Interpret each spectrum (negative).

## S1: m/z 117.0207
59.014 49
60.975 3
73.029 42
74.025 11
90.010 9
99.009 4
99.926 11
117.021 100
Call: Fragments with one fitting formula: 99.009 C4H3O3-, 73.029 C3H5O2-, 59.014 C2H3O2-. The spectrum may be mixed. It comes off at 3.9 min. Energy setting: 40.

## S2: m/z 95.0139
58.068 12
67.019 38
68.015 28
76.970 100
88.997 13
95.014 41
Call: Ion C5H3O2-, likely [M-H]- of C5H4O2; structure open. The spectrum may be mixed. It comes off at 3.9 min. Energy setting: 40.

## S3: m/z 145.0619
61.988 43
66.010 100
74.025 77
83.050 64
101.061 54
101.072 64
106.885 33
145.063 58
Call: The ion is C5H9N2O3-. The spectrum may be mixed. It comes off at 3.9 min. Energy setting: 30.

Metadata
Mass spectrometer: Thermo Orbitrap Exploris 120
Preparation in this study: Cells extracted with cold 80% methanol, sonicated, dried and reconstituted. HILIC (Z-HILIC) LC with Orbitrap Exploris 120, negative ESI, full scan m/z 70-1050 at 120000 resolution, data-dependent MS2.
Run type: pooled QC
Sample: material: Tumor cells; chromatography: HILIC; Atlantis Premier BEH Z-HILIC Column (2.1 × 100 mm, 1.7 μm)
Study: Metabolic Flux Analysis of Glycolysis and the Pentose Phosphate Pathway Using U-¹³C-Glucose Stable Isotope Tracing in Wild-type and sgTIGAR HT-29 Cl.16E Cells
